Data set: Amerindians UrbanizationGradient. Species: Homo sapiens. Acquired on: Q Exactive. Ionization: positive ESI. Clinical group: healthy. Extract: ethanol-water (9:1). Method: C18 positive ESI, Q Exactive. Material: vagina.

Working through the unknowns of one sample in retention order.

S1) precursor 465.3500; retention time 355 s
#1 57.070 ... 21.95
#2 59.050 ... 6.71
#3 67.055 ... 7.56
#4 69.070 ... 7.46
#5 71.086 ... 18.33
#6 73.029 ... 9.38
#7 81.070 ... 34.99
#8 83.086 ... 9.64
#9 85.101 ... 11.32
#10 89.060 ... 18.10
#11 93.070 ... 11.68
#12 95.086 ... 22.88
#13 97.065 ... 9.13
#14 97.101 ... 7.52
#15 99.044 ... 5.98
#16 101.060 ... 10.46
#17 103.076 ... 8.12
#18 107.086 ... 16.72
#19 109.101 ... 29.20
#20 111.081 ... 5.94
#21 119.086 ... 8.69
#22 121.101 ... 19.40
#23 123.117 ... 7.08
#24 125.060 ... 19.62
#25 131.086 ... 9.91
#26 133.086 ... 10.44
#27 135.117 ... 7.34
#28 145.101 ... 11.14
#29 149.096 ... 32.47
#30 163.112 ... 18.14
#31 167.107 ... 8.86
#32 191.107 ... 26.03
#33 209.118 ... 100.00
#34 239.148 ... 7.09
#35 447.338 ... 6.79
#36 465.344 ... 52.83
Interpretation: Small ions: 163.112 C11H15O+, 149.096 C10H13O+, 145.101 C11H13+, 135.117 C10H15+, 131.086 C10H11+, 123.117 C9H15+, 119.086 C9H11+, 111.081 C7H11O+, 109.101 C8H13+, 107.086 C8H11+, 103.076 C5H11O2+, 101.060 C5H9O2+, 99.044 C5H7O2+, 97.101 C7H13+, 95.086 C7H11+, 93.070 C7H9+, 89.060 C4H9O2+, 85.101 C6H13+, 83.086 C6H11+, 81.070 C6H9+, 73.029 C3H5O2+, 71.086 C5H11+, 69.070 C5H9+, 67.055 C5H7+, 59.050 C3H7O+, 57.070 C4H9+. Commonly read as 89.060 (polyethylene glycol unit), though other structures fit.

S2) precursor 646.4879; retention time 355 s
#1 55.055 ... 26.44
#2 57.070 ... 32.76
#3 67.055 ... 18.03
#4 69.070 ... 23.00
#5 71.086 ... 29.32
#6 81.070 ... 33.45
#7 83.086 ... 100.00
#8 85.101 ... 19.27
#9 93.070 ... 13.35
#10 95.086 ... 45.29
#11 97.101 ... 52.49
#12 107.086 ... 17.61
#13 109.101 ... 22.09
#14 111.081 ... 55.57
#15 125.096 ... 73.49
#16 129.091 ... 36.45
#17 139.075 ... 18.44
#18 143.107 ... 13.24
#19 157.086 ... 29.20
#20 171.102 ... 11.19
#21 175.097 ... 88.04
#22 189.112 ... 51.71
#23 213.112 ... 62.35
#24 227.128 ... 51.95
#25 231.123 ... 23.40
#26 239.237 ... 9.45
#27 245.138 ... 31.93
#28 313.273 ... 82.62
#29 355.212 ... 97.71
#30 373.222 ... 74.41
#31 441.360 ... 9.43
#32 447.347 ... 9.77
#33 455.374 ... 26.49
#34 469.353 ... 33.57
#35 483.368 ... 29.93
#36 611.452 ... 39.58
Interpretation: Best ion formula, uncertain: C35H68NO9+.
Peaks: 611.452: C35H63O8+ (H2O + NH3 lost); 483.368: C28H51O6+; 469.353: C27H49O6+; 455.374: C27H51O5+; 441.360: C26H49O5+; 373.222: C19H33O7+; 355.212: C19H31O6+; 313.273: C19H37O3+; 245.138: C12H21O5+; 239.237: C16H31O+; 231.123: C11H19O5+; 227.128: C12H19O4+; 213.112: C11H17O4+; 189.112: C9H17O4+; 175.097: C8H15O4+; 171.102: C9H15O3+; 157.086: C8H13O3+; 143.107: C8H15O2+; 139.075: C8H11O2+; 129.091: C7H13O2+; 111.081: C7H11O+; 109.101: C8H13+; 107.086: C8H11+; 97.101: C7H13+; 95.086: C7H11+; 93.070: C7H9+; 85.101: C6H13+; 83.086: C6H11+; 81.070: C6H9+; 71.086: C5H11+; 69.070: C5H9+; 67.055: C5H7+; 57.070: C4H9+; 55.055: C4H7+

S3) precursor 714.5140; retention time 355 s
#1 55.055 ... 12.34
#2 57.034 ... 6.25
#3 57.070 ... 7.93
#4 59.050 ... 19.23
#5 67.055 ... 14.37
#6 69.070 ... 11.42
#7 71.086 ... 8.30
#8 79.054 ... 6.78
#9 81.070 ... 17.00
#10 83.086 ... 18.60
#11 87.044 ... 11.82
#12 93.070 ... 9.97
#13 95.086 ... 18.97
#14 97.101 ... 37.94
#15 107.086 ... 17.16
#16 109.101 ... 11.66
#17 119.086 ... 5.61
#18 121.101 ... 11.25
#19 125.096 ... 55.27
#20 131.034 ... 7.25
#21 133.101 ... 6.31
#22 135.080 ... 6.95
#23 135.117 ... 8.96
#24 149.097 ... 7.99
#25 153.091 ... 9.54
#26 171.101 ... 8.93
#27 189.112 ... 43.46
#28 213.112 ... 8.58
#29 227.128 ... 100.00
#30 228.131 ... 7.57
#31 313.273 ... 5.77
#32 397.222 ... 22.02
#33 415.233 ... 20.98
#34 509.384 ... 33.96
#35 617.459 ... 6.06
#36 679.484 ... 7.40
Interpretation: Best ion formula, uncertain: C39H72NO10+.
Peaks: 509.384: C30H53O6+; 415.233: C21H35O8+; 397.222: C21H33O7+; 313.273: C19H37O3+; 227.128: C12H19O4+; 213.112: C11H17O4+; 189.112: C9H17O4+; 171.101: C9H15O3+; 153.091: C9H13O2+; 149.097: C10H13O+; 135.117: C10H15+; 135.080: C9H11O+; 131.034: C5H7O4+; 119.086: C9H11+; 109.101: C8H13+; 107.086: C8H11+; 97.101: C7H13+; 95.086: C7H11+; 93.070: C7H9+; 87.044: C4H7O2+; 83.086: C6H11+; 81.070: C6H9+; 79.054: C6H7+; 71.086: C5H11+; 69.070: C5H9+; 67.055: C5H7+; 59.050: C3H7O+; 57.070: C4H9+; 57.034: C3H5O+; 55.055: C4H7+

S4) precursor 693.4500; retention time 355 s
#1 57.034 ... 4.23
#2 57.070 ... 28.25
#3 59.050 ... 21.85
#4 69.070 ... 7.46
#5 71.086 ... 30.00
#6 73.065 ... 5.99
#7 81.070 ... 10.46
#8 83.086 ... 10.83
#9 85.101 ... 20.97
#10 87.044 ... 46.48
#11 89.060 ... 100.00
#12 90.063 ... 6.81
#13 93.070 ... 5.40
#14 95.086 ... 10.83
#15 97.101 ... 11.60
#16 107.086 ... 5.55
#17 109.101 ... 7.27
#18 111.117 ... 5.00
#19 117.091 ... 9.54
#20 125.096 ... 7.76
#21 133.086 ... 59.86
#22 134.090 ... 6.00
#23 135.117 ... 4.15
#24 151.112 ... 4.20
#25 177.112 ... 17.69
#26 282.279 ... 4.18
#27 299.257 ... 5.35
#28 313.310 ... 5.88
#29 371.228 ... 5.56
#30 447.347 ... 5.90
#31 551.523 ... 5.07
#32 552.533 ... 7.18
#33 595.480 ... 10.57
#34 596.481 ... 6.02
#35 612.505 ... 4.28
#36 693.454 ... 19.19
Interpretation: Best ion formula, uncertain: C37H66NaO10+.
Peaks: 693.454: precursor; 371.228: C16H35O9+; 313.310: C20H41O2+; 299.257: C18H35O3+; 151.112: C10H15O+; 135.117: C10H15+; 117.091: C6H13O2+; 111.117: C8H15+; 109.101: C8H13+; 107.086: C8H11+; 97.101: C7H13+; 95.086: C7H11+; 93.070: C7H9+; 87.044: C4H7O2+; 85.101: C6H13+; 83.086: C6H11+; 81.070: C6H9+; 73.065: C4H9O+; 71.086: C5H11+; 69.070: C5H9+; 59.050: C3H7O+; 57.070: C4H9+; 57.034: C3H5O+

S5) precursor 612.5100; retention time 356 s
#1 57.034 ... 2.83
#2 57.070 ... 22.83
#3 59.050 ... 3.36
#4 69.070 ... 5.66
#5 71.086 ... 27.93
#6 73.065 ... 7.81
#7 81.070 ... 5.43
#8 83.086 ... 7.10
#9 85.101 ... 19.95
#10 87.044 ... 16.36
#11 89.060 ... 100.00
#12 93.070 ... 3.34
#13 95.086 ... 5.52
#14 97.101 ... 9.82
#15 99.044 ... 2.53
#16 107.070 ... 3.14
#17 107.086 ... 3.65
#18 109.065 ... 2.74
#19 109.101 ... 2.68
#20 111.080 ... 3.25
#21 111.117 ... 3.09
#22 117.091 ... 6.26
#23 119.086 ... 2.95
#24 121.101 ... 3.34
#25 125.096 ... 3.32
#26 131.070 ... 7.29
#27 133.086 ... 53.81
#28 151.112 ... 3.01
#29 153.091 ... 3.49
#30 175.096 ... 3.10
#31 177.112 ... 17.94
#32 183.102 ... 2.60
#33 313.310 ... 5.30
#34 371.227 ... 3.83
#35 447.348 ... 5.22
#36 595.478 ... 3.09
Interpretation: Best ion formula, uncertain: C36H68NO6+. The selected precursor is its M+2 isotope peak. (p = 0.51)

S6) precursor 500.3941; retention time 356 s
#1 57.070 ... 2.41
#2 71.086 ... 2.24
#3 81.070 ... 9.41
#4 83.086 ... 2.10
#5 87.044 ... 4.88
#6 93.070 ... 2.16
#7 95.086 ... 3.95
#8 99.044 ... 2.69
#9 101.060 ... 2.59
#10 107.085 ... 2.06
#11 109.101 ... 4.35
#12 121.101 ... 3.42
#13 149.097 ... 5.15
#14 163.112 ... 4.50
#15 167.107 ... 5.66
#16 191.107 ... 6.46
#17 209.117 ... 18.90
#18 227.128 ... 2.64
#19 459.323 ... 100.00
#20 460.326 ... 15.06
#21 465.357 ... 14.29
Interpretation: Likely formula C28H50O6 ([M+NH4]+, ion C28H54NO6+). Much of the strong signal is not assigned to this ion.

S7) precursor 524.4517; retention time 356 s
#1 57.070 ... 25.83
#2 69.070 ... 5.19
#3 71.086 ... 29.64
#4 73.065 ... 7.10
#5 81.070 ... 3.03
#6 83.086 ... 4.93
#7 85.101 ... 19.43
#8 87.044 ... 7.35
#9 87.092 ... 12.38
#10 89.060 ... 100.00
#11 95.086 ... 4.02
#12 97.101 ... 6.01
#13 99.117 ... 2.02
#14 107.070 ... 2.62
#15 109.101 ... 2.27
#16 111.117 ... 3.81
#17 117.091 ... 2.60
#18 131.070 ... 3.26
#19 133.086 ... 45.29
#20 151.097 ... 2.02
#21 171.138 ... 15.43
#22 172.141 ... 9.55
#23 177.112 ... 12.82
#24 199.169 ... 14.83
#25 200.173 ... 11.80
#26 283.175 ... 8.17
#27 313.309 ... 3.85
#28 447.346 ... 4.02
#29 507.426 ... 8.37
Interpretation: Tentatively CCCCCCCCCCCCCCCCOCCOCCOCCOCCOCCOCCO or a related isomer (C28H58O7, [M+NH4]+). (p = 0.63).
Candidates for C28H58O7 [M+NH4]+, with the chance of each: CCCCCCCCCCCCCCCCOCCOCCOCCOCCOCCOCCO 0.63; something else 0.37
Peaks: 507.426: C28H59O7+ (NH3 lost); 283.175: C12H27O7+; 199.169: C12H23O2+; 171.138: C10H19O2+; 97.101: C7H13+; 95.086: C7H11+; 87.044: C4H7O2+; 85.101: C6H13+; 83.086: C6H11+; 73.065: C4H9O+; 71.086: C5H11+; 69.070: C5H9+; 57.070: C4H9+

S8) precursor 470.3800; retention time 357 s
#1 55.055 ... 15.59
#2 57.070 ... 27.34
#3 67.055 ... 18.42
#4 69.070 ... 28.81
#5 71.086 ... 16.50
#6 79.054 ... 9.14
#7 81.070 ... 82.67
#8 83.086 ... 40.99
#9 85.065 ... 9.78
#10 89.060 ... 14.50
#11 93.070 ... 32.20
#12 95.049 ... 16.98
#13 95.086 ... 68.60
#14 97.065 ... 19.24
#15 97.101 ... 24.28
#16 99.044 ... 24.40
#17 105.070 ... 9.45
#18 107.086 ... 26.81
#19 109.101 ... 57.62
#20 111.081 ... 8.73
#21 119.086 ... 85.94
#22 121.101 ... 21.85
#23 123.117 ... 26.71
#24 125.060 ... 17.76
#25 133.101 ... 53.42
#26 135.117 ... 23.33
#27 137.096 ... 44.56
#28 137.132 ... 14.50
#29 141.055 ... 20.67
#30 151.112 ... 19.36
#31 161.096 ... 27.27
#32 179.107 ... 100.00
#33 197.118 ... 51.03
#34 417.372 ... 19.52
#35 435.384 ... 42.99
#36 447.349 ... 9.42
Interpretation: Small ions: 151.112 C10H15O+, 137.132 C10H17+, 135.117 C10H15+, 123.117 C9H15+, 119.086 C9H11+, 111.081 C7H11O+, 109.101 C8H13+, 107.086 C8H11+, 105.070 C8H9+, 97.101 C7H13+, 97.065 C6H9O+, 95.086 C7H11+, 95.049 C6H7O+, 93.070 C7H9+, 89.060 C4H9O2+, 85.065 C5H9O+, 83.086 C6H11+, 81.070 C6H9+, 79.054 C6H7+, 71.086 C5H11+, 69.070 C5H9+, 67.055 C5H7+, 57.070 C4H9+, 55.055 C4H7+.

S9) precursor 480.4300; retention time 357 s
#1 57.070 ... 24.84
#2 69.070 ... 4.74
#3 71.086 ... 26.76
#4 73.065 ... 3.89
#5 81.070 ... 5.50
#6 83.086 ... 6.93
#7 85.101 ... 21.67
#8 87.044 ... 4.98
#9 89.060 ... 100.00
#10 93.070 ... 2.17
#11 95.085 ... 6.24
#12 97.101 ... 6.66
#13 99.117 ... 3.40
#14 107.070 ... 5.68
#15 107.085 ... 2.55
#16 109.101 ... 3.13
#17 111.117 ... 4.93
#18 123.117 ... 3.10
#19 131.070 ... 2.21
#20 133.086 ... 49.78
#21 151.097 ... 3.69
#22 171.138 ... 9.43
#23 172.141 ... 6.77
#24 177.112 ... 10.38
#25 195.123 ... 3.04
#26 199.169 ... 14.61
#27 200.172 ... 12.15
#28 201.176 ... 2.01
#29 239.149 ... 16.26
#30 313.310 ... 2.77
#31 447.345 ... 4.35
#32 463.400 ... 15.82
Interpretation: Small ions: 107.070 C4H11O3+, 97.101 C7H13+, 95.085 C7H11+, 89.060 C4H9O2+, 85.101 C6H13+, 83.086 C6H11+, 81.070 C6H9+, 71.086 C5H11+, 57.070 C4H9+. Commonly read as 89.060 (polyethylene glycol unit), though other structures fit.

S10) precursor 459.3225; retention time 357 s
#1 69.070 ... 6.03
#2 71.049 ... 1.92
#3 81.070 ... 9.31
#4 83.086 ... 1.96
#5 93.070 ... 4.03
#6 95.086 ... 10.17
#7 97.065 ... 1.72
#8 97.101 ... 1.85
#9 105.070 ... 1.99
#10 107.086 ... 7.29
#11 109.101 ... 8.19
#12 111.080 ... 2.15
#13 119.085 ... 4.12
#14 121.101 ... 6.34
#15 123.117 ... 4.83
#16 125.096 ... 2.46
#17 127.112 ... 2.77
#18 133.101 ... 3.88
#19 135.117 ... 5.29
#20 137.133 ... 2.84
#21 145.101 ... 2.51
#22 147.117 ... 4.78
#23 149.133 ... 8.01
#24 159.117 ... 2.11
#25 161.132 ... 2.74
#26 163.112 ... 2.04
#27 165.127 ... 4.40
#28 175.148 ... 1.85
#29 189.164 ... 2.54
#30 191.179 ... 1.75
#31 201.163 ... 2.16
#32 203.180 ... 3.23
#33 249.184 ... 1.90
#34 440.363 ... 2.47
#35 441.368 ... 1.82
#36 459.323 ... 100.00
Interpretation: Best ion formula, uncertain: C30H44NaO2+. Another ion of the same compound would help confirm this. (p = 0.84).
Peaks: 459.323: precursor; 249.184: C16H25O2+; 203.180: C15H23+; 201.163: C15H21+; 191.179: C14H23+; 189.164: C14H21+; 175.148: C13H19+; 165.127: C11H17O+; 163.112: C11H15O+; 161.132: C12H17+; 159.117: C12H15+; 149.133: C11H17+; 147.117: C11H15+; 145.101: C11H13+; 137.133: C10H17+; 135.117: C10H15+; 127.112: C8H15O+; 123.117: C9H15+; 119.085: C9H11+; 111.080: C7H11O+; 109.101: C8H13+; 107.086: C8H11+; 105.070: C8H9+; 97.101: C7H13+; 97.065: C6H9O+; 95.086: C7H11+; 93.070: C7H9+; 83.086: C6H11+; 81.070: C6H9+; 71.049: C4H7O+; 69.070: C5H9+

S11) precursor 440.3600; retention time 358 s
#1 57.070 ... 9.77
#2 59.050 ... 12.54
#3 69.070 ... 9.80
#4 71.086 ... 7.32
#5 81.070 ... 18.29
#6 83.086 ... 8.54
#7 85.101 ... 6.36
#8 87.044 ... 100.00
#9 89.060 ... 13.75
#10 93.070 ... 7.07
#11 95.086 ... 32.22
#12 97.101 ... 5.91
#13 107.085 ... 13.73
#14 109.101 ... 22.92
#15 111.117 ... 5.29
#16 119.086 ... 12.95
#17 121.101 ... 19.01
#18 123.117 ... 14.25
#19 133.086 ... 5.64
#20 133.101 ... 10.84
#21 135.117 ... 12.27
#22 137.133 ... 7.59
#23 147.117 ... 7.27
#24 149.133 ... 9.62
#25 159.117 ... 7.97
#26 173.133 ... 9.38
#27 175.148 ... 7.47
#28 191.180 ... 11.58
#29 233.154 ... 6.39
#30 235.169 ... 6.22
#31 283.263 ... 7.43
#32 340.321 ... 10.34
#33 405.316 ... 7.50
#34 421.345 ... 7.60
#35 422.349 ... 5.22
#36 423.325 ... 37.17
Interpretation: Small ions: 173.133 C13H17+, 159.117 C12H15+, 149.133 C11H17+, 147.117 C11H15+, 137.133 C10H17+, 135.117 C10H15+, 123.117 C9H15+, 119.086 C9H11+, 111.117 C8H15+, 109.101 C8H13+, 107.085 C8H11+, 97.101 C7H13+, 95.086 C7H11+, 93.070 C7H9+, 89.060 C4H9O2+, 87.044 C4H7O2+, 85.101 C6H13+, 83.086 C6H11+, 81.070 C6H9+, 71.086 C5H11+, 69.070 C5H9+, 59.050 C3H7O+, 57.070 C4H9+.

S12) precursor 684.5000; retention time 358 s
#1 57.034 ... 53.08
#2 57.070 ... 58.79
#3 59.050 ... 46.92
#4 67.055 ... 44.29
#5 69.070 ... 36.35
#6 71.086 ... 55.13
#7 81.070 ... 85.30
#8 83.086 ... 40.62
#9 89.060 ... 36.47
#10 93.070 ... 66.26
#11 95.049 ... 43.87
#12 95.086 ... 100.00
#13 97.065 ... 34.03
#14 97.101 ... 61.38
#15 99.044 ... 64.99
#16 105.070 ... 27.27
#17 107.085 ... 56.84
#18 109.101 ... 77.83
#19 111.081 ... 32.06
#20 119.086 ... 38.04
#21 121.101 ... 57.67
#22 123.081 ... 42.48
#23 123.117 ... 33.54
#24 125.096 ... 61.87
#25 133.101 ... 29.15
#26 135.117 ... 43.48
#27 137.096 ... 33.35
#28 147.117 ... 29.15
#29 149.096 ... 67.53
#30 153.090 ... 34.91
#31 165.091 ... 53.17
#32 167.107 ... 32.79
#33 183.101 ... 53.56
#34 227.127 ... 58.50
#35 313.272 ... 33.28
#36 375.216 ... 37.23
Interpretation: Small ions: 147.117 C11H15+, 135.117 C10H15+, 123.117 C9H15+, 119.086 C9H11+, 111.081 C7H11O+, 109.101 C8H13+, 107.085 C8H11+, 105.070 C8H9+, 97.101 C7H13+, 97.065 C6H9O+, 95.086 C7H11+, 95.049 C6H7O+, 93.070 C7H9+, 89.060 C4H9O2+, 83.086 C6H11+, 81.070 C6H9+, 71.086 C5H11+, 69.070 C5H9+, 67.055 C5H7+, 59.050 C3H7O+, 57.070 C4H9+, 57.034 C3H5O+. Commonly read as 89.060 (polyethylene glycol unit), though other structures fit.

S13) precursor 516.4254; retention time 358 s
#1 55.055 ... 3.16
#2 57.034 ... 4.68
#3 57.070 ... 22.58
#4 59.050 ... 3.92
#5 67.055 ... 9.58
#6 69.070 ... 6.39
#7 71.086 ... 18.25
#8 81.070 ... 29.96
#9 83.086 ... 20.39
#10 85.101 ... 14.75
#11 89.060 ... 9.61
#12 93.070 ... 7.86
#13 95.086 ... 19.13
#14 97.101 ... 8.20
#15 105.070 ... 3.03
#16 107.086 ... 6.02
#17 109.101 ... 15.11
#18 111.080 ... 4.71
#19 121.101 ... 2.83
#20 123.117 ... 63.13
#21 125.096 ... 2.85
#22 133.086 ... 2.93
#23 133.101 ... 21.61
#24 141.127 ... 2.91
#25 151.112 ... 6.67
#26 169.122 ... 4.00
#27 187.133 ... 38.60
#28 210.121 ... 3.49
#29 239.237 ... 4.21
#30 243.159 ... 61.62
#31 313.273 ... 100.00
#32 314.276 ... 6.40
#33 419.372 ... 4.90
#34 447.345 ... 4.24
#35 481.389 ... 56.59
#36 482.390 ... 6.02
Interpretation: Best ion formula, uncertain: C29H58NO6+.
Peaks: 481.389: C29H53O5+ (H2O + NH3 lost); 419.372: C24H51O5+ (C5H7NO lost); 313.273: C19H37O3+; 243.159: C13H23O4+; 239.237: C16H31O+; 187.133: C10H19O3+; 169.122: C10H17O2+; 151.112: C10H15O+; 123.117: C9H15+; 111.080: C7H11O+; 109.101: C8H13+; 107.086: C8H11+; 97.101: C7H13+; 95.086: C7H11+; 93.070: C7H9+; 85.101: C6H13+; 83.086: C6H11+; 81.070: C6H9+; 71.086: C5H11+; 69.070: C5H9+; 67.055: C5H7+; 57.070: C4H9+; 57.034: C3H5O+

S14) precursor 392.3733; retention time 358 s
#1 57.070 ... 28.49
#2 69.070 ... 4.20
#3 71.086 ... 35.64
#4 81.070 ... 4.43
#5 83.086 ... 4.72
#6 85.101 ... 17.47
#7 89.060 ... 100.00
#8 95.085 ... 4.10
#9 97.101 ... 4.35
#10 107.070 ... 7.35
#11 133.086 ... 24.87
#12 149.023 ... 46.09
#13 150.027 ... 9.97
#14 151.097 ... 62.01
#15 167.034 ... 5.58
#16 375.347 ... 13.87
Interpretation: Tentatively 2-[2-(2-hexadecoxyethoxy)ethoxy]ethanol, CCCCCCCCCCCCCCCCOCCOCCOCCO or a related isomer (C22H46O4, [M+NH4]+). (p = 0.52).
Candidates for C22H46O4 [M+NH4]+, with the chance of each: 2-[2-(2-hexadecoxyethoxy)ethoxy]ethanol, CCCCCCCCCCCCCCCCOCCOCCOCCO 0.52; 2-[2-[2-(2-hexyldecoxy)ethoxy]ethoxy]ethanol, CCCCCCCCC(CCCCCC)COCCOCCOCCO 0.04; CC(C)CCCCCCCCCCCCCOCCOCCOCCO (in silico) 0.03; something else 0.41
Peaks: 375.347: C22H47O4+ (NH3 lost); 151.097: C6H15O4+; 107.070: C4H11O3+; 97.101: C7H13+; 95.085: C7H11+; 85.101: C6H13+; 83.086: C6H11+; 81.070: C6H9+; 71.086: C5H11+; 69.070: C5H9+; 57.070: C4H9+

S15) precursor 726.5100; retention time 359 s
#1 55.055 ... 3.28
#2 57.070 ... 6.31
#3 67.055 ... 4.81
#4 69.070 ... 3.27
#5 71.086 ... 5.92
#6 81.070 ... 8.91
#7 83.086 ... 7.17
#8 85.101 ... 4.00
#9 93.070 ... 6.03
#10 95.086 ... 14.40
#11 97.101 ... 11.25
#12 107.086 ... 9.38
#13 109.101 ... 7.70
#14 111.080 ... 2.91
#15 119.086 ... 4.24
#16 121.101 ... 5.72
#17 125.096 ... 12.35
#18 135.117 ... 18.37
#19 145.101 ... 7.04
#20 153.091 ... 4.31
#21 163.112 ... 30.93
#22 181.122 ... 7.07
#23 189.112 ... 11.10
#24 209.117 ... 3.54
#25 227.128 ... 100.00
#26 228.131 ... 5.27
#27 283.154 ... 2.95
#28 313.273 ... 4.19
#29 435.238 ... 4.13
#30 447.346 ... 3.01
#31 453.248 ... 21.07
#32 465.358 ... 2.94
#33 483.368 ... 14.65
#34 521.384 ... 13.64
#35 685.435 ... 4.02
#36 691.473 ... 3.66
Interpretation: Likely formula C40H68O10 ([M+NH4]+, ion C40H72NO10+). (p = 0.81).
Peaks: 521.384: C31H53O6+; 483.368: C28H51O6+; 453.248: C24H37O8+; 313.273: C19H37O3+; 227.128: C12H19O4+; 189.112: C9H17O4+; 181.122: C11H17O2+; 163.112: C11H15O+; 153.091: C9H13O2+; 145.101: C11H13+; 135.117: C10H15+; 119.086: C9H11+; 109.101: C8H13+; 107.086: C8H11+; 97.101: C7H13+; 95.086: C7H11+; 93.070: C7H9+; 83.086: C6H11+; 81.070: C6H9+; 71.086: C5H11+; 67.055: C5H7+; 57.070: C4H9+

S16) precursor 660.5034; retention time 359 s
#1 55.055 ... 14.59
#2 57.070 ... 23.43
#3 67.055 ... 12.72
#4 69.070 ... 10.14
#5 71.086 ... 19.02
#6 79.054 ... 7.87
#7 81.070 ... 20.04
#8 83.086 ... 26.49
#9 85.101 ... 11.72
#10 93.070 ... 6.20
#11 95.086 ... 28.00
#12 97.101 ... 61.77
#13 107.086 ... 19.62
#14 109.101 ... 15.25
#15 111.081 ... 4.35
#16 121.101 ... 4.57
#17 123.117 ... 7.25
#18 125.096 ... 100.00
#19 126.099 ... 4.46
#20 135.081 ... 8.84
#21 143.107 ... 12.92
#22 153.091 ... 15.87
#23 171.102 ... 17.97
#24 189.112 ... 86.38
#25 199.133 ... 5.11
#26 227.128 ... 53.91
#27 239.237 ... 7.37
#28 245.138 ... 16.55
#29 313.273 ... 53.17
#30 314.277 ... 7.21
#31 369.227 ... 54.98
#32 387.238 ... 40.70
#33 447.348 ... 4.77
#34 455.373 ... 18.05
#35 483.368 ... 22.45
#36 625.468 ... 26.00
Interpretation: Best ion formula, uncertain: C36H70NO9+.
Peaks: 625.468: C36H65O8+ (H2O + NH3 lost); 483.368: C28H51O6+; 455.373: C27H51O5+; 387.238: C20H35O7+; 313.273: C19H37O3+; 245.138: C12H21O5+; 239.237: C16H31O+; 227.128: C12H19O4+; 199.133: C11H19O3+; 189.112: C9H17O4+; 171.102: C9H15O3+; 153.091: C9H13O2+; 143.107: C8H15O2+; 135.081: C9H11O+; 123.117: C9H15+; 111.081: C7H11O+; 109.101: C8H13+; 107.086: C8H11+; 97.101: C7H13+; 95.086: C7H11+; 93.070: C7H9+; 85.101: C6H13+; 83.086: C6H11+; 81.070: C6H9+; 79.054: C6H7+; 71.086: C5H11+; 69.070: C5H9+; 67.055: C5H7+; 57.070: C4H9+; 55.055: C4H7+
